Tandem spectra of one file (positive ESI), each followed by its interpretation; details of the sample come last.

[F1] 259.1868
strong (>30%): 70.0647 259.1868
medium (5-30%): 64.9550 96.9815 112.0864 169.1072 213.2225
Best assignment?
C10H23N6O2+; most likely C10H22N6O2 as [M+H]+. No structure assigned. Likely class: Carboxylic acids and derivatives. This scan alone may not settle the call. RT 658 s. Collision energy 35.
Annotated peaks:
  m/z 259.1868 precursor
  m/z 169.1072 C7H13N4O+ (loss of C3H10N2O)
  m/z 112.0864 C5H10N3+
  m/z 70.0647 C4H8N+

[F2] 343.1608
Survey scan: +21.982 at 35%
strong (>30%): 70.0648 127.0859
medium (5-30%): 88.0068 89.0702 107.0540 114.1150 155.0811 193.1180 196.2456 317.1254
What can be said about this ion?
C14H23N4O6+; most likely C14H22N4O6 as [M+H]+. No structure assigned. This scan alone may not settle the call. RT 658 s. Collision energy 35.
Annotated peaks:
  m/z 193.1180 C7H17N2O4+
  m/z 155.0811 C7H11N2O2+
  m/z 127.0859 C6H11N2O+
  m/z 89.0702 C3H9N2O+
  m/z 70.0648 C4H8N+
Ranked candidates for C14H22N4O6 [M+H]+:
  NCC(=O)N1CCCC1C(=O)N1CC(O)CC1C(=O)NCC(=O)O (in silico): 16%
  none of these: 84%

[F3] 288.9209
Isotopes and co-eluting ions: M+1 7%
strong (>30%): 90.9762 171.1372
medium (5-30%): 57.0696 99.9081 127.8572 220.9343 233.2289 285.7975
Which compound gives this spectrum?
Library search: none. No confident formula. RT 657 s. Collision energy 35.

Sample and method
Organism: Homo sapiens
MS platform: Obitrap ID-X Tribrid
Method: HILIC, positive ESI, metabolomics
Material: tibial bone
Decomposition stage: Skeletonised
Clinical group: deceased body donor
Time: 790 days post-mortem
Title: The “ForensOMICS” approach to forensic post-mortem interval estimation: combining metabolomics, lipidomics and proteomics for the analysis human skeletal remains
